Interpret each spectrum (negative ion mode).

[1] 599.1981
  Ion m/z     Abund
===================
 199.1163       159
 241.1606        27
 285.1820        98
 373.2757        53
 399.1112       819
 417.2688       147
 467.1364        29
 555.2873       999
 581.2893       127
Ion formula probably C27H35O15-. A better scan would help confirm this. Much of the strong signal is not assigned to this ion. Retention time: 3111 s. Collision energy 35.

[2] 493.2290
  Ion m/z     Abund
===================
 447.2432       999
Ion formula probably C22H37O12-. A better scan would help confirm this. Much of the strong signal is not assigned to this ion. Retention time: 3117 s. Collision energy 35.

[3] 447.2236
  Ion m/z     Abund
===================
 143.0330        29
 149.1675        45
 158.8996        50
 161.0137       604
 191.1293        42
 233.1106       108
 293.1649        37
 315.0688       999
Ion formula probably C21H35O10-. This ion alone may not settle the call. Much of the strong signal is not assigned to this ion. Retention time: 3120 s. Collision energy 35.

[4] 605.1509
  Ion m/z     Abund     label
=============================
 269.0465       999 C15H9O5-
 311.0671        41
 443.1681        50
 473.1830       321 C25H29O9-
 545.1800        91
 563.2682       350
Ion formula probably C28H29O15-. Retention time: 3133 s. Collision energy 35.
Possible structures for C28H30O15 [M-H]- (probability): CC(=O)OCC1OC(Oc2cc3c(c(O)c2C)C(=O)c2ccc(O)cc2C3=O)C(OC2OCC(O)C(O)C2O)C(O)C1O: 10%; 6''-Acetylapiin, CC(=O)OCC1OC(Oc2cc(O)c3c(=O)cc(-c4ccc(O)cc4)oc3c2)C(OC2OCC(O)(CO)C2O)C(O)C1O: 4%; CC(=O)OC1C(Oc2cc(O)c3c(=O)cc(-c4ccc(O)cc4)oc3c2)OC(COC2OCC(O)(CO)C2O)C(O)C1O: 3%; none of these: 83%

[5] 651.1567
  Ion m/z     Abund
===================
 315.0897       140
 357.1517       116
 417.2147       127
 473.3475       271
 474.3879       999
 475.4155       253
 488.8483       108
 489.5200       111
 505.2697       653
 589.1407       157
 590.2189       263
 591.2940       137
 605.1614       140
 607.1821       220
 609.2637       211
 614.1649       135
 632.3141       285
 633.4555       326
Ion formula probably C29H31O17-. Much of the strong signal is not assigned to this ion. Retention time: 3134 s. Collision energy 35.

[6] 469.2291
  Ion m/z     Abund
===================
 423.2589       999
Composition C20H37O12-; not identified further. This ion alone may not settle the call. Much of the strong signal is not assigned to this ion. Retention time: 3141 s. Collision energy 35.

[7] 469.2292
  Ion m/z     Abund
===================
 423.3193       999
Composition C20H37O12-; not identified further. This ion alone may not settle the call. Much of the strong signal is not assigned to this ion. Retention time: 3142 s. Collision energy 35.

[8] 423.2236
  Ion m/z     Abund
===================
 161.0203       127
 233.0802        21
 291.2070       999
Composition C19H35O10-; not identified further. A better scan would help confirm this. Much of the strong signal is not assigned to this ion. Retention time: 3144 s. Collision energy 35.

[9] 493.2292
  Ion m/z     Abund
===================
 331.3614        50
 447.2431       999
Ion formula probably C22H37O12-. A better scan would help confirm this. Much of the strong signal is not assigned to this ion. Retention time: 3155 s. Collision energy 35.

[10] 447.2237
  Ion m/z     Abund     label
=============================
 131.0999        41
 143.0161        44
 148.9914       102
 160.9991       222
 178.9021        42
 191.0933        28
 211.2182        25
 232.9532        52
 293.0621        77
 315.1602       999 C19H23O4-
 339.1942        23
Ion formula probably C21H35O10-. This ion alone may not settle the call. Retention time: 3157 s. Collision energy 35.

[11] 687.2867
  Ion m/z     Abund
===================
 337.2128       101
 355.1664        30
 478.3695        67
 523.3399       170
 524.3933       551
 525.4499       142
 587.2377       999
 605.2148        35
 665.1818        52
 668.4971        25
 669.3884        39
Ion formula probably C32H47O16-. Retention time: 3182 s. Collision energy 35.

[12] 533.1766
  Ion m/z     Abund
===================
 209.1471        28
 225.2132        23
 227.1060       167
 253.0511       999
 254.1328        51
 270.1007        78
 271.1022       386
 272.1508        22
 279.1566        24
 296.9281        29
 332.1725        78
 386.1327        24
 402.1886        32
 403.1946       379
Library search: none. Tentative formulas, best first: C17H33N4O13S- 0.39. Retention time: 3184 s. Collision energy 35.

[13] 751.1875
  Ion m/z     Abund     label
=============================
 587.0998       999 C34H19O10-
 605.1530       106 C28H29O15-
Composition C37H35O17-; not identified further. A better scan would help confirm this. Retention time: 3190 s. Collision energy 35.

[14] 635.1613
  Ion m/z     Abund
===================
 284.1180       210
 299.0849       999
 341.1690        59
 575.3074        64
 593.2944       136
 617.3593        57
Ion formula probably C29H31O16-. A better scan would help confirm this. Retention time: 3195 s. Collision energy 35.

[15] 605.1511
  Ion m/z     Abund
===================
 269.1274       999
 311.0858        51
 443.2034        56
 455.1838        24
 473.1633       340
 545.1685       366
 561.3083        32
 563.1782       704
Ion formula probably C28H29O15-. A better scan would help confirm this. Much of the strong signal is not assigned to this ion. Retention time: 3200 s. Collision energy 35.

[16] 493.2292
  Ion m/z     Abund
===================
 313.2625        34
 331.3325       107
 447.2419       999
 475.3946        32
Ion formula probably C22H37O12-. This ion alone may not settle the call. Much of the strong signal is not assigned to this ion. Retention time: 3203 s. Collision energy 35.

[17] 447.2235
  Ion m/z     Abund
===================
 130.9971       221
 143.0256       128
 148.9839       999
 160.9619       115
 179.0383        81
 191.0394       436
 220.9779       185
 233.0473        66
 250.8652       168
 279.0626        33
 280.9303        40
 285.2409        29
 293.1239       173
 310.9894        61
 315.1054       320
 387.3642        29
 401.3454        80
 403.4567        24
Ion formula probably C21H35O10-. A better scan would help confirm this. Much of the strong signal is not assigned to this ion. Retention time: 3205 s. Collision energy 35.

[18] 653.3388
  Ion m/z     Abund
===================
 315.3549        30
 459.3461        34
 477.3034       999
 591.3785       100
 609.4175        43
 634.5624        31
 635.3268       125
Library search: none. Tentative formulas, best first: C34H53O10S- 0.12. Mass differences fit H2O to 635.3268. Retention time: 3208 s. Collision energy 35.

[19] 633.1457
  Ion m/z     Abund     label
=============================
 469.2689        36
 470.2377        26
 545.2184        26
 570.3755        47
 571.3718        28
 572.3312        47
 573.2833       106
 586.2709        61
 588.4796       143
 589.1564       999 C28H29O14-
 591.3402        40
 596.2192        21
 597.3517        26
 605.3106        25
 614.1983       271
 615.2440       186
Ion formula probably C29H29O16-. Retention time: 3222 s. Collision energy 35.

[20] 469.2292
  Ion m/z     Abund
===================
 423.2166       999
Ion formula probably C20H37O12-. A better scan would help confirm this. Retention time: 3233 s. Collision energy 35.

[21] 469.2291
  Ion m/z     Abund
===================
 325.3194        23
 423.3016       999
Ion formula probably C20H37O12-. A better scan would help confirm this. Much of the strong signal is not assigned to this ion. Retention time: 3235 s. Collision energy 35.

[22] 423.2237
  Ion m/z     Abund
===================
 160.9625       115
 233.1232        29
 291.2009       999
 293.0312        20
Ion formula probably C19H35O10-. This ion alone may not settle the call. Retention time: 3237 s. Collision energy 35.

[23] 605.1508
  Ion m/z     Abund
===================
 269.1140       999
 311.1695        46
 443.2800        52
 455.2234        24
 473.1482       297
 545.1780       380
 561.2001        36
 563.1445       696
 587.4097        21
Ion formula probably C28H29O15-. A better scan would help confirm this. Much of the strong signal is not assigned to this ion. Retention time: 3240 s. Collision energy 35.

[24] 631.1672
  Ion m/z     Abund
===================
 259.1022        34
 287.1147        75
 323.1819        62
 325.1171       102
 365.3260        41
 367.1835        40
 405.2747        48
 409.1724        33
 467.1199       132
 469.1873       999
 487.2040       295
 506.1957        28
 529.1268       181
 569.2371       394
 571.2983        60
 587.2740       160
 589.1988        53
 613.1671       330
Ion formula probably C30H31O15-. A better scan would help confirm this. Much of the strong signal is not assigned to this ion. Retention time: 3241 s. Collision energy 35.

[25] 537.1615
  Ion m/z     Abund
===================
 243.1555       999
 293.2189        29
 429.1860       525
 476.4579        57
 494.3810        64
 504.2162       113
Ion formula probably C25H29O13-. A better scan would help confirm this. Much of the strong signal is not assigned to this ion. Retention time: 3247 s. Collision energy 35.

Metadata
Listed for the study as a whole: Petroselinum crispum, blank sample
Mass spectrometer: LTQ-FT (Thermo Fisher Scientific)
Sample: cultivar: Paramount; treatment: greenhouse grown, 34S labeled; tissue: shoot; organism: Petroselinum crispum
Project: LC-MS analysis of parsley
Accession: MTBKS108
